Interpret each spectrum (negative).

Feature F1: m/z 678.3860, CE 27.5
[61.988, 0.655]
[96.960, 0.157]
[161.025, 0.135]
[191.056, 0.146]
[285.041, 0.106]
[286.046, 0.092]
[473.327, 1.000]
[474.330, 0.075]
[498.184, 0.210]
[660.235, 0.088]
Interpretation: Ion formula probably C36H56NO11-. (p = 0.51).
Assigned peaks: 473.327 = C29H45O5- | 285.041 = C15H9O6- | 191.056 = C7H11O6- | 161.025 = C9H5O3-

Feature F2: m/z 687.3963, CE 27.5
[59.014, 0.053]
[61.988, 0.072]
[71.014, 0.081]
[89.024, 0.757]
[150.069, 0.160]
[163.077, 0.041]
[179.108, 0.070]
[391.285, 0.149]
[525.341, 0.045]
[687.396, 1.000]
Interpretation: Low-mass fragments fit 89.024 C3H5O3-, 71.014 C3H3O2-, 59.014 C2H3O2-. Often a marker: 89.024 (lactate); isomers are possible.

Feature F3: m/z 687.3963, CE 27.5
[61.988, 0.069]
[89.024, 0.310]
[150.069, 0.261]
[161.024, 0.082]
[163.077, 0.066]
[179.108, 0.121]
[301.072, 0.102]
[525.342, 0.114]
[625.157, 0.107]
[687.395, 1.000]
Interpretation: Ion formula probably C35H59O13-. (p = 0.74).
Assigned peaks: 687.395 = C35H59O13- (precursor) | 301.072 = C16H13O6- | 179.108 = C11H15O2- | 163.077 = C10H11O2- | 161.024 = C9H5O3- | 150.069 = C9H10O2-• | 89.024 = C3H5O3-

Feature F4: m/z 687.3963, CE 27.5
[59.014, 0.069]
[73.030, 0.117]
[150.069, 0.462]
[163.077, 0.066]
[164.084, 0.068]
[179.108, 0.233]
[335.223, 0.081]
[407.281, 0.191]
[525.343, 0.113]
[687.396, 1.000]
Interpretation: Mass differences fit C6H10O5 to 525.343. Ranked ion formulas (unconfirmed): C35H59O13- (score 0.89, explains 90%). If C35H59O13-: peaks explained: 525.343 C29H49O8-, 407.281 C24H39O5-, 335.223 C20H31O4-, 179.108 C11H15O2-, 163.077 C10H11O2-, 73.030 C3H5O2-, 59.014 C2H3O2-.

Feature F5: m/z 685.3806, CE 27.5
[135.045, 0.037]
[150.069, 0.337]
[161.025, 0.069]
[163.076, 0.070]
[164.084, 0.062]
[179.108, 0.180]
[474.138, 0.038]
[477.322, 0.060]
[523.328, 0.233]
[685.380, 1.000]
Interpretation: Ion formula probably C35H57O13-. (p = 0.81).
Assigned peaks: 685.380 = C35H57O13- (precursor) | 523.328 = C29H47O8- | 477.322 = C28H45O6- | 474.138 = C20H26O13-• | 179.108 = C11H15O2- | 164.084 = C10H12O2-• | 163.076 = C10H11O2- | 161.025 = C9H5O3- | 150.069 = C9H10O2-• | 135.045 = C8H7O2-

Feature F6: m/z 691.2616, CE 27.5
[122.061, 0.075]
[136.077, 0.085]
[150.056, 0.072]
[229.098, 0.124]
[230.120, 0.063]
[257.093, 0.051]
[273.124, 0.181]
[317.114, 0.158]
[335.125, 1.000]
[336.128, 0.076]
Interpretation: Ion formula probably C35H39N4O11-. (p = 0.51).
Assigned peaks: 335.125 = C16H19N2O6- | 317.114 = C16H17N2O5- | 273.124 = C15H17N2O3- | 257.093 = C14H13N2O3- | 229.098 = C13H13N2O2- | 150.056 = C8H8NO2- | 136.077 = C8H10NO- | 122.061 = C7H8NO-

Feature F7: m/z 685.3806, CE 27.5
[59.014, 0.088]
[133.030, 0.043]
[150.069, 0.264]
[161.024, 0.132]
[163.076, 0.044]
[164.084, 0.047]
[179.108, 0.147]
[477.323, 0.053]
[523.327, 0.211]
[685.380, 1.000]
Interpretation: Ion formula probably C35H57O13-. (p = 0.81).
Assigned peaks: 685.380 = C35H57O13- (precursor) | 523.327 = C29H47O8- | 477.323 = C28H45O6- | 179.108 = C11H15O2- | 164.084 = C10H12O2-• | 163.076 = C10H11O2- | 161.024 = C9H5O3- | 150.069 = C9H10O2-• | 133.030 = C8H5O2- | 59.014 = C2H3O2-

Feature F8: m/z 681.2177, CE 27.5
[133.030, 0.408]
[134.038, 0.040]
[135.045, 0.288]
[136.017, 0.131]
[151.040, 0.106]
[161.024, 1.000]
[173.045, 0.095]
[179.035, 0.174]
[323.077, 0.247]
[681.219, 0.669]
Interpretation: [M-H]- of C35H38O14; a weak lead is COc1cc(C2OCC3C(c4ccc(OC5OC(COC(=O)C=Cc6ccc(O)c(O)c6)C(O)C(O)C5O)c(OC)c4)OCC23)ccc1O or something close to it. (p = 0.51).
Assigned peaks: 681.219 = C35H37O14- (precursor) | 323.077 = C15H15O8- | 179.035 = C9H7O4- | 173.045 = C7H9O5- | 161.024 = C9H5O3- | 151.040 = C8H7O3- | 136.017 = C7H4O3-• | 135.045 = C8H7O2- | 133.030 = C8H5O2-
Possible structures for C35H38O14 [M-H]- (probability): COc1cc(C2OCC3C(c4ccc(OC5OC(COC(=O)C=Cc6ccc(O)c(O)c6)C(O)C(O)C5O)c(OC)c4)OCC23)ccc1O (0.11) | none of these (0.89)
